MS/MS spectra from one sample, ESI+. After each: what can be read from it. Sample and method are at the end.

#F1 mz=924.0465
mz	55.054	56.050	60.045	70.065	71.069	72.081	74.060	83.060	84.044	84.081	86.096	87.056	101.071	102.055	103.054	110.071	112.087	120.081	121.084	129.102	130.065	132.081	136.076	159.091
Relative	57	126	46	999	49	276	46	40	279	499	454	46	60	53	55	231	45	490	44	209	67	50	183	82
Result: Low-mass fragments fit 159.091 C10H11N2+, 136.076 C8H10NO+, 130.065 C9H8N+, 129.102 C6H13N2O+, 120.081 C8H10N+, 110.071 C5H8N3+, 103.054 C8H7+, 102.055 C4H8NO2+, 101.071 C4H9N2O+, 86.096 C5H12N+, 84.081 C5H10N+, 84.044 C4H6NO+, 72.081 C4H10N+, 70.065 C4H8N+, 56.050 C3H6N+, 55.054 C4H7+. Possible markers: 136.076 (tyrosine immonium), 120.081 (phenylalanine immonium), 110.071 (histidine immonium). Formula: undetermined. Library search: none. Eluted at 317 s.

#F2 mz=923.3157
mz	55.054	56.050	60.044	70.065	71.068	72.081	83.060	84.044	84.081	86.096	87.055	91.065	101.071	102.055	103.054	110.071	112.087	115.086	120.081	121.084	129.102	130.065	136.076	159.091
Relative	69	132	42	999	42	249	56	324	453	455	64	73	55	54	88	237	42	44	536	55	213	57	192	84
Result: Low-mass fragments fit 159.091 C10H11N2+, 136.076 C8H10NO+, 130.065 C9H8N+, 129.102 C6H13N2O+, 120.081 C8H10N+, 110.071 C5H8N3+, 103.054 C8H7+, 102.055 C4H8NO2+, 101.071 C4H9N2O+, 87.055 C3H7N2O+, 86.096 C5H12N+, 84.081 C5H10N+, 84.044 C4H6NO+, 83.060 C4H7N2+, 72.081 C4H10N+, 70.065 C4H8N+, 56.050 C3H6N+, 55.054 C4H7+. Possible markers: 136.076 (tyrosine immonium), 120.081 (phenylalanine immonium), 110.071 (histidine immonium). Formula: undetermined. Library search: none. Eluted at 317 s.

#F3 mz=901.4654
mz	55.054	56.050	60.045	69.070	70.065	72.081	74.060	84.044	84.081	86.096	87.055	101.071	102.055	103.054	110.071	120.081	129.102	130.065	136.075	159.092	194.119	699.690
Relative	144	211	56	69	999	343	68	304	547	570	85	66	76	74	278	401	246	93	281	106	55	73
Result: Low-mass fragments fit 159.092 C10H11N2+, 136.075 C8H10NO+, 130.065 C9H8N+, 129.102 C6H13N2O+, 120.081 C8H10N+, 110.071 C5H8N3+, 103.054 C8H7+, 102.055 C4H8NO2+, 101.071 C4H9N2O+, 87.055 C3H7N2O+, 86.096 C5H12N+, 84.081 C5H10N+, 84.044 C4H6NO+, 74.060 C3H8NO+, 72.081 C4H10N+, 70.065 C4H8N+, 69.070 C5H9+, 60.045 C2H6NO+, 56.050 C3H6N+, 55.054 C4H7+. Possible markers: 136.075 (tyrosine immonium), 120.081 (phenylalanine immonium), 110.071 (histidine immonium). Formula: undetermined. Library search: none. Eluted at 318 s.

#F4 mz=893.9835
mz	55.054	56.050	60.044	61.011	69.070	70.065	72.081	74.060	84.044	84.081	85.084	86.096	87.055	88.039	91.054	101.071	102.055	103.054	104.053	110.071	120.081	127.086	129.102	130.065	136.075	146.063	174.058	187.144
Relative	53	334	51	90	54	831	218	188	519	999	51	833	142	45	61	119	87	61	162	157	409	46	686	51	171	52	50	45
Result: Low-mass fragments fit 136.075 C8H10NO+, 130.065 C9H8N+, 129.102 C6H13N2O+, 120.081 C8H10N+, 110.071 C5H8N3+, 103.054 C8H7+, 102.055 C4H8NO2+, 101.071 C4H9N2O+, 91.054 C7H7+, 87.055 C3H7N2O+, 86.096 C5H12N+, 84.081 C5H10N+, 84.044 C4H6NO+, 74.060 C3H8NO+, 72.081 C4H10N+, 70.065 C4H8N+, 69.070 C5H9+, 60.044 C2H6NO+, 56.050 C3H6N+, 55.054 C4H7+. Possible markers: 136.075 (tyrosine immonium), 120.081 (phenylalanine immonium), 110.071 (histidine immonium). Formula: undetermined. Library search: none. Eluted at 319 s.

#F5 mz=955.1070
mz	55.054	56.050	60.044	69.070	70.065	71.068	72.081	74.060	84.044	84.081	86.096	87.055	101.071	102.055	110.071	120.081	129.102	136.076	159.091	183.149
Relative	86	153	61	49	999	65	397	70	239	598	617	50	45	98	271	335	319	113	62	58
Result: Low-mass fragments fit 159.091 C10H11N2+, 136.076 C8H10NO+, 129.102 C6H13N2O+, 120.081 C8H10N+, 110.071 C5H8N3+, 102.055 C4H8NO2+, 87.055 C3H7N2O+, 86.096 C5H12N+, 84.081 C5H10N+, 84.044 C4H6NO+, 74.060 C3H8NO+, 72.081 C4H10N+, 70.065 C4H8N+, 60.044 C2H6NO+, 56.050 C3H6N+, 55.054 C4H7+. Possible markers: 120.081 (phenylalanine immonium), 110.071 (histidine immonium), 86.096 (leucine or isoleucine immonium). Formula: undetermined. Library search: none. Eluted at 319 s.

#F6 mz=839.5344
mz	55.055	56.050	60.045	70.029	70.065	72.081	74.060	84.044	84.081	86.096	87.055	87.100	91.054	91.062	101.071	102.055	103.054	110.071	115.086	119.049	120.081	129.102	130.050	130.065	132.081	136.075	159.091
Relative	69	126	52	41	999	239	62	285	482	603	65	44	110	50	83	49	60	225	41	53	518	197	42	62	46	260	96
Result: Low-mass fragments fit 159.091 C10H11N2+, 136.075 C8H10NO+, 130.065 C9H8N+, 129.102 C6H13N2O+, 120.081 C8H10N+, 110.071 C5H8N3+, 103.054 C8H7+, 101.071 C4H9N2O+, 91.054 C7H7+, 87.055 C3H7N2O+, 86.096 C5H12N+, 84.081 C5H10N+, 84.044 C4H6NO+, 74.060 C3H8NO+, 72.081 C4H10N+, 70.065 C4H8N+, 60.045 C2H6NO+, 56.050 C3H6N+, 55.055 C4H7+. Possible markers: 136.075 (tyrosine immonium), 120.081 (phenylalanine immonium), 110.071 (histidine immonium). Formula: undetermined. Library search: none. Eluted at 319 s.

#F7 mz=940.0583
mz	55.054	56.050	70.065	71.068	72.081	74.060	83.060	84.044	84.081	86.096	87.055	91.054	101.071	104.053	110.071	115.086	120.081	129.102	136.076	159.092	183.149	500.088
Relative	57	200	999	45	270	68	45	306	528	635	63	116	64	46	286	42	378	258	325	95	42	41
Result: Low-mass fragments fit 159.092 C10H11N2+, 136.076 C8H10NO+, 129.102 C6H13N2O+, 120.081 C8H10N+, 110.071 C5H8N3+, 101.071 C4H9N2O+, 91.054 C7H7+, 87.055 C3H7N2O+, 86.096 C5H12N+, 84.081 C5H10N+, 84.044 C4H6NO+, 74.060 C3H8NO+, 72.081 C4H10N+, 70.065 C4H8N+, 56.050 C3H6N+, 55.054 C4H7+. Possible markers: 136.076 (tyrosine immonium), 120.081 (phenylalanine immonium), 110.071 (histidine immonium). Formula: undetermined. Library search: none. Eluted at 319 s.

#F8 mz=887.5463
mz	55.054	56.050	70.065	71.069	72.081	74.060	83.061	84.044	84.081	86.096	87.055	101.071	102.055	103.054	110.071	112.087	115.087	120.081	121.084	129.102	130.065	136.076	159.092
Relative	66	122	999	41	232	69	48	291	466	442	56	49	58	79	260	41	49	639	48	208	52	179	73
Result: Low-mass fragments fit 159.092 C10H11N2+, 136.076 C8H10NO+, 130.065 C9H8N+, 129.102 C6H13N2O+, 120.081 C8H10N+, 110.071 C5H8N3+, 103.054 C8H7+, 102.055 C4H8NO2+, 87.055 C3H7N2O+, 86.096 C5H12N+, 84.081 C5H10N+, 84.044 C4H6NO+, 74.060 C3H8NO+, 72.081 C4H10N+, 70.065 C4H8N+, 56.050 C3H6N+, 55.054 C4H7+. Possible markers: 136.076 (tyrosine immonium), 120.081 (phenylalanine immonium), 110.071 (histidine immonium). Formula: undetermined. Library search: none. Eluted at 320 s.

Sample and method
Species: Mus musculus
Acquired on: Q Exactive
Genotype: wild type
Extract: 70% methanol
Material: liver
Dataset: BAAT knockout mouse metabolome
